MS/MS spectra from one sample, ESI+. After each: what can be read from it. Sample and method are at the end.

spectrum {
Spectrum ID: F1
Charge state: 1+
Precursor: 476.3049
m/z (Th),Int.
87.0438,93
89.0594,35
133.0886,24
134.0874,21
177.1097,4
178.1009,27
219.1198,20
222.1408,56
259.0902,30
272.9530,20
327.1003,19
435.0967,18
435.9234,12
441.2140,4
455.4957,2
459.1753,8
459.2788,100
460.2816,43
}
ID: Tentative composition C20H46NO11+. Estimated probability 0.74. Retention 1.7 min.
Peaks:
87.0438 C4H7O2+
89.0594 C4H9O2+
222.1408 C17H18+•
459.2788 C20H43O11+ (NH3 lost)

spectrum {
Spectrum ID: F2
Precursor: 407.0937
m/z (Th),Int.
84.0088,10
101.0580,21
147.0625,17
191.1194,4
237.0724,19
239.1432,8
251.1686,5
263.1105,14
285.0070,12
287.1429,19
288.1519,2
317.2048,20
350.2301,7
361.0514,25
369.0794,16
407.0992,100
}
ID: Neutral losses: C2H6O to 361.0514. Low-mass fragments fit 84.0088 C3H2NO2+. Retention 3.6 min.

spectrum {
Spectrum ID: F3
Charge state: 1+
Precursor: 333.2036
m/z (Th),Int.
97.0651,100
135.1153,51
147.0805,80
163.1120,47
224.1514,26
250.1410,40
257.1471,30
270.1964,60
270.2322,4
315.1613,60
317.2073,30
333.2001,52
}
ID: Low-mass fragments fit 163.1120 C11H15O+, 97.0651 C6H9O+. Retention 3.8 min.

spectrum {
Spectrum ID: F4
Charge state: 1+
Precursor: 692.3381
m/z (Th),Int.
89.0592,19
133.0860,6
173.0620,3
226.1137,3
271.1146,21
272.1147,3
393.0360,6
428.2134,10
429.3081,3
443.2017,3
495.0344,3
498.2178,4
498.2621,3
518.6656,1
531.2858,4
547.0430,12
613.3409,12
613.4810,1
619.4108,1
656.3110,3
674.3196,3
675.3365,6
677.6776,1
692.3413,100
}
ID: Low-mass fragments fit 133.0860 C6H13O3+, 89.0592 C4H9O2+. Often a marker: 133.0860 (polyethylene glycol unit), 89.0592 (polyethylene glycol unit); isomers are possible. Retention 3.9 min.

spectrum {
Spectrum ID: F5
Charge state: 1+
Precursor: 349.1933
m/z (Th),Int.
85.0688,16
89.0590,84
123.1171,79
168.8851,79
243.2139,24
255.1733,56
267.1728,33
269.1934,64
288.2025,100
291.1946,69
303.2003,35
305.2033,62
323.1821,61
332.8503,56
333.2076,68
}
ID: Neutral losses: CO2 to 305.2033. Low-mass fragments fit 123.1171 C9H15+, 89.0590 C4H9O2+. Often a marker: 89.0590 (polyethylene glycol unit); isomers are possible. Retention 4.0 min.

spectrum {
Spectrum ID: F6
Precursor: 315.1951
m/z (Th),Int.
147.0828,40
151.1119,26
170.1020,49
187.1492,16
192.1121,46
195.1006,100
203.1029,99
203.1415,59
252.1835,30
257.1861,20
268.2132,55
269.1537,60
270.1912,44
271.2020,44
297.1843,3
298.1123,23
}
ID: Tentative composition C20H27O3+. Some main peaks are unassigned, so the spectrum may be mixed. Retention 4.0 min.

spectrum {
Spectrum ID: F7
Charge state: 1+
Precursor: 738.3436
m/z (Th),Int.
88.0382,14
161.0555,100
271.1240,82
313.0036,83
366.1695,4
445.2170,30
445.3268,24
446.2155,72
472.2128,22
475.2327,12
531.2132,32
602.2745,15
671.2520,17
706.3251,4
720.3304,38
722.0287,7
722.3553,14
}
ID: Neutral losses: H2O to 720.3304. Low-mass fragments fit 88.0382 C3H6NO2+. Retention 4.1 min.

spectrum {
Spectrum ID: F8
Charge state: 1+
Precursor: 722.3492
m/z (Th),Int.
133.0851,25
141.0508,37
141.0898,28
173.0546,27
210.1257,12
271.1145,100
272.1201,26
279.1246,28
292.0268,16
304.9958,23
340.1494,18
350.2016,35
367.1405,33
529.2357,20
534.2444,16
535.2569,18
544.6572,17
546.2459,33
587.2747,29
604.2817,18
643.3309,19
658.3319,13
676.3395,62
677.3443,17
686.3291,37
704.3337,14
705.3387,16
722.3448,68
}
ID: Neutral losses: 2 H2O to 686.3291, CH2O2 + H2O to 658.3319. Low-mass fragments fit 173.0546 C6H9N2O4+. Retention 4.2 min.

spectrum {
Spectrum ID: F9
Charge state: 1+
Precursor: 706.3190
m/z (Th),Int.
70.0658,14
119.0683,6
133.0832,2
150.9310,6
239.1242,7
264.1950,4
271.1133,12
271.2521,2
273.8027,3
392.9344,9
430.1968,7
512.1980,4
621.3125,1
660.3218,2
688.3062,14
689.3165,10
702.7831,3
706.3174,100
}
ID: Neutral losses: H2O to 688.3062. Low-mass fragments fit 70.0658 C4H8N+. Often a marker: 70.0658 (proline immonium); isomers are possible. Retention 4.6 min.

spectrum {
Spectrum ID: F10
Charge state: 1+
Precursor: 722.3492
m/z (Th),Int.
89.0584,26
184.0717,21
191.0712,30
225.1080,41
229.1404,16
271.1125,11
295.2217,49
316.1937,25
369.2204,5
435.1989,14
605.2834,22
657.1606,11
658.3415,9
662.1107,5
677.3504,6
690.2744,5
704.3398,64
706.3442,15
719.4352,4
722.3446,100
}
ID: Neutral losses: H2O to 704.3398. Candidate ion formulas, none certain: C35H52N3O13+ (score 0.20, explains 83%). Retention 4.7 min.

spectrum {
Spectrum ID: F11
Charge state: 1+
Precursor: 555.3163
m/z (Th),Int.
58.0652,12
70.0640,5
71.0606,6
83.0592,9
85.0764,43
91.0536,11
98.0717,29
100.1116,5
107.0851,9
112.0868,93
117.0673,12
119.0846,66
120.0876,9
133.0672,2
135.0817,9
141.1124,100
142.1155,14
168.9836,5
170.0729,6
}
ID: Low-mass fragments fit 119.0846 C9H11+, 107.0851 C8H11+, 100.1116 C6H14N+, 91.0536 C7H7+, 85.0764 C4H9N2+, 71.0606 C3H7N2+, 70.0640 C4H8N+, 58.0652 C3H8N+. Retention 5.1 min.

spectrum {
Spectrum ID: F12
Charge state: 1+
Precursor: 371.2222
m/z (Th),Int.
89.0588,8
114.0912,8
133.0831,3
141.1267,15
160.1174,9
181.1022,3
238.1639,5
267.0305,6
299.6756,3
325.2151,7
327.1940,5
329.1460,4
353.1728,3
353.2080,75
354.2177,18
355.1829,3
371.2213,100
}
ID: Tentative composition C23H31O4+. A better scan would help confirm this. Retention 5.3 min.

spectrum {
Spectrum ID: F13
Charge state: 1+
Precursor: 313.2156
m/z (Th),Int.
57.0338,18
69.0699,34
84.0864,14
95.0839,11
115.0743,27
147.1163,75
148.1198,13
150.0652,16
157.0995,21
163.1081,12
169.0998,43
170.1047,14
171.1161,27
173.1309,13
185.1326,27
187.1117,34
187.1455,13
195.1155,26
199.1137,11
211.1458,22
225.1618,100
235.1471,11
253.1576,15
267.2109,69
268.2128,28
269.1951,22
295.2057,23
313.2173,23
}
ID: The ion is C21H29O2+. Estimated probability 1.00. Retention 5.5 min.
Peaks:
57.0338 C3H5O+
69.0699 C5H9+
115.0743 C6H11O2+
147.1163 C11H15+
171.1161 C13H15+
185.1326 C14H17+
187.1117 C13H15O+
195.1155 C15H15+
235.1471 C18H19+ (C3H10O2 lost)
253.1576 C18H21O+ (C3H8O lost)
267.2109 C20H27+ (CH2O2 lost)
295.2057 C21H27O+ (H2O lost)
313.2173 precursor

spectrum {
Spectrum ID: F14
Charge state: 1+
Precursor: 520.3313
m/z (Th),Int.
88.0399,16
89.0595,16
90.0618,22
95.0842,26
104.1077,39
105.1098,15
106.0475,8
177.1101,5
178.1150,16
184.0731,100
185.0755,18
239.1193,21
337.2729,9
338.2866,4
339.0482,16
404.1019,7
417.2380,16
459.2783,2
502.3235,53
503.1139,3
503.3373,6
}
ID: Low-mass fragments fit 104.1077 C5H14NO+, 89.0595 C4H9O2+, 88.0399 C3H6NO2+. Often a marker: 104.1077 (choline), 89.0595 (polyethylene glycol unit); isomers are possible. Retention 5.9 min.

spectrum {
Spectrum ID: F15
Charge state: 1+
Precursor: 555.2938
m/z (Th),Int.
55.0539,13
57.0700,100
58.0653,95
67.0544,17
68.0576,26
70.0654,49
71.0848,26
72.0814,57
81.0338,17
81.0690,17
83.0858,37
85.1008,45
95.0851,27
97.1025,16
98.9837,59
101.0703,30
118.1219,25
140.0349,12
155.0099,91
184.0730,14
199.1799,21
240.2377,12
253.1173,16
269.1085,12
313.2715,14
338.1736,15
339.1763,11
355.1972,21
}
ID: Low-mass fragments fit 140.0349 C6H6NO3+, 118.1219 C6H16NO+, 101.0703 C4H9N2O+, 95.0851 C7H11+, 85.1008 C6H13+, 83.0858 C6H11+, 81.0690 C6H9+, 81.0338 C5H5O+, 72.0814 C4H10N+, 71.0848 C5H11+, 70.0654 C4H8N+, 67.0544 C5H7+, 58.0653 C3H8N+, 57.0700 C4H9+, 55.0539 C4H7+. Often a marker: 70.0654 (proline immonium); isomers are possible. Retention 6.2 min.

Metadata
Organism or sample type: Tolypocladium inflatum
Mass spectrometer: 6545 Q-TOF LC/MS
Preparation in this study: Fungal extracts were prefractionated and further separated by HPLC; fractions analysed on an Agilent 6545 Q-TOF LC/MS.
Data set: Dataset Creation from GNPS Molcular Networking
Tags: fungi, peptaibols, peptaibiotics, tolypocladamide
